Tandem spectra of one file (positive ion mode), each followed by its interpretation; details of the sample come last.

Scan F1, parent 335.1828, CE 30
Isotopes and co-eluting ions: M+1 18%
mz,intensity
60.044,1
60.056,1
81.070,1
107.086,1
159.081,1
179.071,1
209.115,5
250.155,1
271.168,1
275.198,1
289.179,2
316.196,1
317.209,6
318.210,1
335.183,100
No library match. Formula: undetermined. By mass alone: 107.086 C8H11+, 81.070 C6H9+, 60.044 C2H6NO+. Elutes at 4.0 min.

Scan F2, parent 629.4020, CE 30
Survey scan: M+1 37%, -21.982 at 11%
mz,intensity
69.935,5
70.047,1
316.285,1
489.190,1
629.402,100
Ion formula C35H58NaO8+; adduct and structure open. Another ion of the same compound would help confirm this. Elutes at 4.0 min.

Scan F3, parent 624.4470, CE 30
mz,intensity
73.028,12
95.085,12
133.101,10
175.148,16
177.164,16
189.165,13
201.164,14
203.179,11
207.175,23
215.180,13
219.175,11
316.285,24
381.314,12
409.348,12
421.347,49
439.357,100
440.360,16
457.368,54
Ion formula C35H62NO8+; adduct and structure open. The spectrum may be mixed. Elutes at 4.0 min.
Assigned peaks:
  457.368: C30H49O3+ (C5H13NO5 lost)
  316.285: C18H38NO3+
  219.175: C15H23O+
  215.180: C16H23+
  207.175: C14H23O+
  203.179: C15H23+
  201.164: C15H21+
  189.165: C14H21+
  177.164: C13H21+
  175.148: C13H19+
  133.101: C10H13+
  95.085: C7H11+
  73.028: C3H5O2+

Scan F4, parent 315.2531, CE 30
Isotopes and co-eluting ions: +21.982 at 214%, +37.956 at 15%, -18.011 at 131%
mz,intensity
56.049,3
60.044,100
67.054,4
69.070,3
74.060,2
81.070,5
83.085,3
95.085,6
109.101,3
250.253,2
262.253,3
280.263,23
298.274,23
Ion formula probably C18H35O4+. Another ion of the same compound would help confirm this. Much of the strong signal is not assigned to this ion. Elutes at 4.0 min.

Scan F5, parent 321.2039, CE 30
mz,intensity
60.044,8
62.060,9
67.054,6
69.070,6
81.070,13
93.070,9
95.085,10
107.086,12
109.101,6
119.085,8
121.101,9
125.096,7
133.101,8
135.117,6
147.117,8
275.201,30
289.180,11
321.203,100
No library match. Formula: undetermined. By mass alone: 135.117 C10H15+, 125.096 C8H13O+, 121.101 C9H13+, 119.085 C9H11+, 109.101 C8H13+, 107.086 C8H11+, 95.085 C7H11+, 93.070 C7H9+, 81.070 C6H9+, 69.070 C5H9+, 67.054 C5H7+, 62.060 C2H8NO+, 60.044 C2H6NO+. The spectrum may be mixed. Elutes at 4.1 min.

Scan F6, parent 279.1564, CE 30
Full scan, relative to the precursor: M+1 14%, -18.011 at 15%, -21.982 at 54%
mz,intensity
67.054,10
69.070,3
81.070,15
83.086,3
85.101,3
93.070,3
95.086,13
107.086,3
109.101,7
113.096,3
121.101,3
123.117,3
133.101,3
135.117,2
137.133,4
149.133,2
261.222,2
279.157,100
Ion formula probably C14H24NaO4+. Elutes at 4.0 min.
Assigned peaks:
  279.157: C14H24NaO4+ (precursor)
  149.133: C11H17+ (C3H7NaO4 lost)
  137.133: C10H17+ (C4H7NaO4 lost)
  135.117: C10H15+ (C4H9NaO4 lost)
  133.101: C10H13+ (C4H11NaO4 lost)
  123.117: C9H15+ (C5H9NaO4 lost)
  121.101: C9H13+ (C5H11NaO4 lost)
  113.096: C7H13O+ (C7H11NaO3 lost)
  109.101: C8H13+ (C6H11NaO4 lost)
  107.086: C8H11+ (C6H13NaO4 lost)
  95.086: C7H11+ (C7H13NaO4 lost)
  93.070: C7H9+ (C7H15NaO4 lost)
  85.101: C6H13+ (C8H11NaO4 lost)
  83.086: C6H11+ (C8H13NaO4 lost)
  81.070: C6H9+ (C8H15NaO4 lost)
  69.070: C5H9+
  67.054: C5H7+

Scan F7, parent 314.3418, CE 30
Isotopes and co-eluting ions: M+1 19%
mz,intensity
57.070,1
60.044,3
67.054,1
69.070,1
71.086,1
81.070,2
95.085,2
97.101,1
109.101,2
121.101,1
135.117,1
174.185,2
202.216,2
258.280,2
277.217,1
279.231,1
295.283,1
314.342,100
Ion formula probably C20H44NO+. Elutes at 4.1 min.
Assigned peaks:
  314.342: C20H44NO+ (precursor)
  258.280: C16H36NO+ (C4H8 lost)
  202.216: C12H28NO+ (C8H16 lost)
  174.185: C10H24NO+ (C10H20 lost)
  109.101: C8H13+
  97.101: C7H13+
  95.085: C7H11+
  81.070: C6H9+
  71.086: C5H11+
  69.070: C5H9+
  67.054: C5H7+
  60.044: C2H6NO+
  57.070: C4H9+

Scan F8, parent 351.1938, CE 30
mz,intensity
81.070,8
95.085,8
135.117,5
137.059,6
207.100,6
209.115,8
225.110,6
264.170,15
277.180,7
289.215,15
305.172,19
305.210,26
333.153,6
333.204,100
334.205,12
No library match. Formula: undetermined. By mass alone: 135.117 C10H15+, 95.085 C7H11+, 81.070 C6H9+. The spectrum may be mixed. Elutes at 4.1 min.

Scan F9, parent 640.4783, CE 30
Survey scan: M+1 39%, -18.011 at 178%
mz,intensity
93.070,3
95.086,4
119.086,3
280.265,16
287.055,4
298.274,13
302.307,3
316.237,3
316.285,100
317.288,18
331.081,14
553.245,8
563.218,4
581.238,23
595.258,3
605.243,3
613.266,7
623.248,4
Ion formula probably C36H66NO8+. Elutes at 4.0 min.
Assigned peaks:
  316.285: C18H38NO3+
  298.274: C18H36NO2+
  95.086: C7H11+

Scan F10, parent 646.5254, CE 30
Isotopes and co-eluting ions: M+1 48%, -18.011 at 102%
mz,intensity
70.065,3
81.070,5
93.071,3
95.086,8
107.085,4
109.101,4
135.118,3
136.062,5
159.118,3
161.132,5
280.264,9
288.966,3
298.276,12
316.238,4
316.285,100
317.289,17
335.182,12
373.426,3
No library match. Formula: undetermined. By mass alone: 136.062 C5H6N5+, 95.086 C7H11+, 81.070 C6H9+. Elutes at 4.0 min.

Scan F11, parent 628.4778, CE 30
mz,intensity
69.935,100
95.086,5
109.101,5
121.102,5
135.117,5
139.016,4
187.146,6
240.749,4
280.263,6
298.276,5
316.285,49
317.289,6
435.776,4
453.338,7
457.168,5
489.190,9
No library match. Formula: undetermined. By mass alone: 109.101 C8H13+, 95.086 C7H11+. The spectrum may be mixed. Elutes at 4.0 min.

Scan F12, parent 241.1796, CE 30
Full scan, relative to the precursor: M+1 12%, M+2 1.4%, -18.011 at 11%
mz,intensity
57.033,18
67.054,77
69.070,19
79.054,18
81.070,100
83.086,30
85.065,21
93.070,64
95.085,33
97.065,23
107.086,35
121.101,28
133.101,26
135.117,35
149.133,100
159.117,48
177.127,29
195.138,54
Tentatively the lipid FA 12:2;O ethyl ester (C14H24O3, [M+H]+). Elutes at 4.1 min.
Assigned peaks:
  195.138: C12H19O2+ (C2H6O lost)
  177.127: C12H17O+ (C2H8O2 lost)
  159.117: C12H15+ (C2H10O3 lost)
  149.133: C11H17+ (C3H8O3 lost)
  135.117: C10H15+ (C4H10O3 lost)
  121.101: C9H13+ (C5H12O3 lost)
  107.086: C8H11+ (C6H14O3 lost)
  97.065: C6H9O+ (C8H16O2 lost)
  95.085: C7H11+ (C7H14O3 lost)
  93.070: C7H9+ (C7H16O3 lost)
  85.065: C5H9O+ (C9H16O2 lost)
  83.086: C6H11+ (C8H14O3 lost)
  81.070: C6H9+ (C8H16O3 lost)
  79.054: C6H7+ (C8H18O3 lost)
  69.070: C5H9+ (C9H16O3 lost)
  67.054: C5H7+ (C9H18O3 lost)
  57.033: C3H5O+ (C11H20O2 lost)

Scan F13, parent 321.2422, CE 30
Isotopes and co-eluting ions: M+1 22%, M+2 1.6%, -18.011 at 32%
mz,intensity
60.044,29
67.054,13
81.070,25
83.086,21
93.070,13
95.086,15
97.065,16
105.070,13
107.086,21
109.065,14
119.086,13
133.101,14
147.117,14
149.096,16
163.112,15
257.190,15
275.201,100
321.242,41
Tentatively the lipid FA 18:4;O ethyl ester (C20H32O3, [M+H]+). Elutes at 4.1 min.
Assigned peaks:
  321.242: C20H33O3+ (precursor)
  275.201: C18H27O2+ (C2H6O lost)
  257.190: C18H25O+ (C2H8O2 lost)
  163.112: C11H15O+ (C9H18O2 lost)
  149.096: C10H13O+ (C10H20O2 lost)
  147.117: C11H15+ (C9H18O3 lost)
  133.101: C10H13+ (C10H20O3 lost)
  119.086: C9H11+
  109.065: C7H9O+
  107.086: C8H11+
  105.070: C8H9+
  97.065: C6H9O+
  95.086: C7H11+
  93.070: C7H9+
  83.086: C6H11+
  81.070: C6H9+
  67.054: C5H7+

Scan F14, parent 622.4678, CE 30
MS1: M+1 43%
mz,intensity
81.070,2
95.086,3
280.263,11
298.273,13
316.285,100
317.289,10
Ion formula probably C36H64NO7+. Elutes at 4.0 min.
Assigned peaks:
  316.285: C18H38NO3+
  298.273: C18H36NO2+
  280.263: C18H34NO+

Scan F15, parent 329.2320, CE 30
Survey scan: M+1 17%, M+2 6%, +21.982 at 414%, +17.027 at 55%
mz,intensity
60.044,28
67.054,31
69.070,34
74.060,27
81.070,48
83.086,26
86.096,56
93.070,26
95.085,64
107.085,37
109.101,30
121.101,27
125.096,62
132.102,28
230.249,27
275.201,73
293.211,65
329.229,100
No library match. Formula: undetermined. Precursor loses 2 H2O to 293.211, 3 H2O to 275.201. By mass alone: 125.096 C8H13O+, 121.101 C9H13+, 109.101 C8H13+, 107.085 C8H11+, 95.085 C7H11+, 93.070 C7H9+, 86.096 C5H12N+, 83.086 C6H11+, 81.070 C6H9+, 74.060 C3H8NO+, 69.070 C5H9+, 67.054 C5H7+, 60.044 C2H6NO+. Possible markers: 86.096 (leucine or isoleucine immonium). Elutes at 4.1 min.

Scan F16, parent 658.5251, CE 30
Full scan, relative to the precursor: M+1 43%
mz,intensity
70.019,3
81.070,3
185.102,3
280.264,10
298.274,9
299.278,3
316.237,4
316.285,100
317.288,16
Likely the lipid HexCer 31:1;O2 (C37H71NO8, [M+H]+). Elutes at 4.0 min.
Assigned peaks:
  316.285: C18H38NO3+
  298.274: C18H36NO2+
  280.264: C18H34NO+

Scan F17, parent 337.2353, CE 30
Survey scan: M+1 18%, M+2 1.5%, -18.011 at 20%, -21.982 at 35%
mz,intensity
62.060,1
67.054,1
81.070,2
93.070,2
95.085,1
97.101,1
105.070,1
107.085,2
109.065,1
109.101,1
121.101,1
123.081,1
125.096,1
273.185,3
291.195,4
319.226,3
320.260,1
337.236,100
Ion formula probably C18H34NaO4+. This spectrum alone may not be enough to confirm it. Elutes at 4.1 min.
Assigned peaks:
  337.236: C18H34NaO4+ (precursor)
  125.096: C8H13O+
  123.081: C8H11O+
  121.101: C9H13+
  109.101: C8H13+
  109.065: C7H9O+
  107.085: C8H11+
  105.070: C8H9+
  97.101: C7H13+
  95.085: C7H11+
  93.070: C7H9+
  81.070: C6H9+
  67.054: C5H7+

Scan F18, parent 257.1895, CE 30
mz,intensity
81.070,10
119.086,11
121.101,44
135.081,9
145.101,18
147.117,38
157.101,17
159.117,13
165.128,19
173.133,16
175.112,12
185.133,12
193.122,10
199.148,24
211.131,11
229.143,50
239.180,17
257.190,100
Ion formula C18H25O+; adduct and structure open. The spectrum may be mixed. Elutes at 4.0 min.
Assigned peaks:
  257.190: C18H25O+ (precursor)
  239.180: C18H23+ (H2O lost)
  199.148: C15H19+ (C3H6O lost)
  185.133: C14H17+ (C4H8O lost)
  175.112: C12H15O+ (C6H10 lost)
  173.133: C13H17+ (C5H8O lost)
  165.128: C11H17O+ (C7H8 lost)
  159.117: C12H15+ (C6H10O lost)
  157.101: C12H13+ (C6H12O lost)
  147.117: C11H15+ (C7H10O lost)
  145.101: C11H13+ (C7H12O lost)
  135.081: C9H11O+ (C9H14 lost)
  121.101: C9H13+ (C9H12O lost)
  119.086: C9H11+ (C9H14O lost)
  81.070: C6H9+ (C12H16O lost)

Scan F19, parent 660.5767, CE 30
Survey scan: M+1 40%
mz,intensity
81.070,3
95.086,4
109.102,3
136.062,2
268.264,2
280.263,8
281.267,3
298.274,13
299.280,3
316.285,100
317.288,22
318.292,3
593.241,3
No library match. Tentative formulas, best first: C38H78NO7+ 0.90. If C38H78NO7+: peaks explained: 316.285 C18H38NO3+, 298.274 C18H36NO2+, 280.263 C18H34NO+. Elutes at 4.0 min.

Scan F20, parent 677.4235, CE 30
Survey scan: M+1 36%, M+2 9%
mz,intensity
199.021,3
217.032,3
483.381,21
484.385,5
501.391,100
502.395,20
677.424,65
C36H62NaO10+; most likely C36H62O10 as [M+Na]+. No structure assigned. Elutes at 4.1 min.
Assigned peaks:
  677.424: C36H62NaO10+ (precursor)
  501.391: C30H54NaO4+ (C6H8O6 lost)
  483.381: C30H52NaO3+ (C6H10O7 lost)

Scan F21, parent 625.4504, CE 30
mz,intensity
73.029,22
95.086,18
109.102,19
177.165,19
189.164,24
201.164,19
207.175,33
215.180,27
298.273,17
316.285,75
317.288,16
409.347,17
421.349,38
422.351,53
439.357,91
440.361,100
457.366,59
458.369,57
Ion formula C35H62NO8+; adduct and structure open. What was isolated is the M+1 isotope of that ion. The spectrum may be mixed. Elutes at 4.0 min.

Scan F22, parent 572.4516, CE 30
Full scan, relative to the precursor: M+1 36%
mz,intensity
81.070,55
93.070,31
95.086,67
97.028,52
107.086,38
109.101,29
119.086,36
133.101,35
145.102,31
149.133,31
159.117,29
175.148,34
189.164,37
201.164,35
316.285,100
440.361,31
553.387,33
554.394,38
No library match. Tentative formulas, best first: C32H62NO7+ 0.84. If C32H62NO7+: assigned ions: 316.285 C18H38NO3+, 201.164 C15H21+, 189.164 C14H21+, 175.148 C13H19+, 159.117 C12H15+, 149.133 C11H17+, 145.102 C11H13+, 133.101 C10H13+, 119.086 C9H11+, 109.101 C8H13+, 107.086 C8H11+, 97.028 C5H5O2+, 95.086 C7H11+, 93.070 C7H9+, 81.070 C6H9+. Elutes at 4.0 min.

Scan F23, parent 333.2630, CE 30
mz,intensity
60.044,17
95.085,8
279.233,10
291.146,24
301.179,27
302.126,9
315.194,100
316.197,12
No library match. Formula: undetermined. By mass alone: 95.085 C7H11+, 60.044 C2H6NO+. The spectrum may be mixed. Elutes at 4.0 min.

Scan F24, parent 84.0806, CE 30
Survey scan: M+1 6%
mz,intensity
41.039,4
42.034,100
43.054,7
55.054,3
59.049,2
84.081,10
C5H10N+; most likely C5H9N as [M+H]+. No structure assigned. Elutes at 4.0 min.
Assigned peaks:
  84.081: C5H10N+ (precursor)
  43.054: C3H7+ (C2H3N lost)
  42.034: C2H4N+ (C3H6 lost)
Chance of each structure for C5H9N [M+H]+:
  Isovaleronitrile, CC(C)CC#N, p=32%
  other, p=68%

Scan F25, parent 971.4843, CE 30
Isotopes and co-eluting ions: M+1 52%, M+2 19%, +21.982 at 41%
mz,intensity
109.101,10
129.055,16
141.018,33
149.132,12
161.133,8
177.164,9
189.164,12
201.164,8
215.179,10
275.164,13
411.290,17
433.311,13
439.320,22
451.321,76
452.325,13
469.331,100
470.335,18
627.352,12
Tentatively CC1OC(OC2C(OC3C(OC4CCC5(C)C(CCC6(C)C5CC=C5C7CC(C)(C(=O)O)CC(=O)C7(C)CCC56C)C4(C)CO)OC(C(=O)O)C(O)C3O)OC(CO)C(O)C2O)C(O)C(O)C1O or a related isomer (C48H74O20, [M+H]+). Elutes at 4.1 min.
Assigned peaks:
  627.352: C36H51O9+
  469.331: C30H45O4+
  451.321: C30H43O3+
  439.320: C29H43O3+
  433.311: C30H41O2+
  411.290: C27H39O3+
  275.164: C17H23O3+
  215.179: C16H23+
  201.164: C15H21+
  189.164: C14H21+
  177.164: C13H21+
  161.133: C12H17+
  149.132: C11H17+
  141.018: C6H5O4+
  129.055: C6H9O3+
  109.101: C8H13+

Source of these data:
Source: Medicago sativa (alfalfa silage)
Instrument: Thermo Orbitrap Exploris 120
Treatment: no inoculation (water spray control)
Method: positive mode
Material: alfalfa silage
This injection: chromatography: Reversed phase; Phenomenex Kinetex HILIC (50 x 2.1 mm, 2.6 μm); factor: No inoculation
Project: Silage-derived flavonoids reprogram rumen microbiota to improve milk fat synthesis via rumen-mammary gland axis
